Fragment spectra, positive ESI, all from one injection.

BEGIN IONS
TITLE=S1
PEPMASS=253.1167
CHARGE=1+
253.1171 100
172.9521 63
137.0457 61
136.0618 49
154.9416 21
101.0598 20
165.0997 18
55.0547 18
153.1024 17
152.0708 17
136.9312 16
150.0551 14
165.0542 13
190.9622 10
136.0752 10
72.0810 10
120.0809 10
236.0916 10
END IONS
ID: Fragments with one fitting formula: 153.1024 C8H13N2O+, 152.0708 C8H10NO2+, 136.0752 C8H10NO+, 136.0618 C5H6N5+, 120.0809 C8H10N+, 101.0598 C5H9O2+, 72.0810 C4H10N+, 55.0547 C4H7+. It comes off at 0.5 min.

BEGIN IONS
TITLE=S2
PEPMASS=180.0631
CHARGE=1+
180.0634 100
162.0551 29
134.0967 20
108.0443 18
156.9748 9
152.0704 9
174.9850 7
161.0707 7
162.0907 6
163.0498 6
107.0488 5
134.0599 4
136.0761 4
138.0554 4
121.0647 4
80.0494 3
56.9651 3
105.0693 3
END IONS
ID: Ion formula C7H11NNaO3+; adduct and structure open. This ion alone may not settle the call. It comes off at 0.5 min.

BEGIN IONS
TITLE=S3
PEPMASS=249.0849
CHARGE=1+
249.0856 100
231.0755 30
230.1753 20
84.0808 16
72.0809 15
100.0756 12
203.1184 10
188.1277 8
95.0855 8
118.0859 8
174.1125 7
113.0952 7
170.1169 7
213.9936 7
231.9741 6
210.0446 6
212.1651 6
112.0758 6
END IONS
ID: Ion formula C10H14N2NaO4+; adduct and structure open. This ion alone may not settle the call. It comes off at 0.5 min.

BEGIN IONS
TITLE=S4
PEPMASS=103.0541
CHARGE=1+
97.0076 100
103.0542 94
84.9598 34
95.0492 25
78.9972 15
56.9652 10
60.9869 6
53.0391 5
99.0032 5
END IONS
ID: Ion formula C8H7+; adduct and structure open. May be an in-source fragment. Much of the strong signal is not assigned to this ion. It comes off at 0.5 min.

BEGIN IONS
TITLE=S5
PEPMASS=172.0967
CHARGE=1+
172.0963 100 C8H14NO3+ (precursor)
154.9418 84
148.9770 80
154.0861 69 C8H12NO2+ loss of H2O
126.0913 66 C7H12NO+ loss of CH2O2
150.0143 43
86.0964 39 C5H12N+ loss of C3H2O3
72.0445 38 C3H6NO+
101.0599 31 C5H9O2+ loss of C3H5NO
136.9314 29
122.0189 20
89.9399 20
125.9606 20
55.0547 19 C4H7+
130.9660 18
86.0600 17 C4H8NO+ loss of C4H6O2
126.0552 17 C6H8NO2+ loss of C2H6O
83.0492 16 C5H7O+ loss of C3H7NO2
END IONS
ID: C8H14NO3+; most likely C8H13NO3 as [M+H]+. No structure assigned. It comes off at 0.5 min.

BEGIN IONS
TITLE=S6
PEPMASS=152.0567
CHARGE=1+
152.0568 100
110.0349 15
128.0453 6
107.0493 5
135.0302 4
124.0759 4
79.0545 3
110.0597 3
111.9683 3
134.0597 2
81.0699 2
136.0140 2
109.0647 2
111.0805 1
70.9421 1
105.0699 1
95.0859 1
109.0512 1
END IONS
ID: Ion formula C5H6N5O+; adduct and structure open. It comes off at 0.5 min.

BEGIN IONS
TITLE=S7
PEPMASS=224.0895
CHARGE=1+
206.0789 100 C9H13NNaO3+ loss of H2O
224.0897 77 C9H15NNaO4+ (precursor)
178.0860 27
132.0805 18 C9H10N+ loss of H5NaO4
123.0915 17
207.1130 15
120.0809 12 C8H10N+
101.0598 10 C5H9O2+
165.0542 10 C9H9O3+ loss of H6NNaO
124.0759 8 C7H10NO+
206.1177 7
121.0647 6 C8H9O+
163.0396 6
93.0700 6 C7H9+
178.0728 5
164.0568 5
84.0811 5 C5H10N+
58.0657 5 C3H8N+
END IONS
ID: Best ion formula, uncertain: C9H15NNaO4+. This ion alone may not settle the call. It comes off at 0.5 min.

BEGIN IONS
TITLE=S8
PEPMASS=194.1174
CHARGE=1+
194.1174 100 C11H16NO2+ (precursor)
135.0439 55 C8H7O2+ loss of C3H9N
188.9242 32
58.0656 20 C3H8N+
170.9138 9
107.0491 3 C7H7O+ loss of C4H9NO
166.0869 3 C9H12NO2+ loss of C2H4
148.0751 2 C9H10NO+ loss of C2H6O
END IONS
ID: [M]+ of C11H16NO2; best candidate, uncertain: (4-carboxyphenyl)methyl-trimethylazanium, C[N+](C)(C)Cc1ccc(C(=O)O)cc1. It comes off at 0.6 min.
Structure candidates for C11H16NO2 [M]+, most likely first: (4-carboxyphenyl)methyl-trimethylazanium, C[N+](C)(C)Cc1ccc(C(=O)O)cc1, p=0.68 | (3-carboxyphenyl)methyl-trimethylazanium, C[N+](C)(C)Cc1cccc(C(=O)O)c1, p=0.03 | other, p=0.29

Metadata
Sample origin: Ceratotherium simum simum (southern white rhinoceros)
Mass spectrometer: Q Exactive
Material: feces
Extract: methanol-water (1:1)
Sex: female
Health: healthy
Latitude and longitude as deposited: 32.88 N, 117.23 W
Setting: zoo
Method: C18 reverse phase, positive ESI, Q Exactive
Project: SD Zoo - Rhino fecal samples 2019
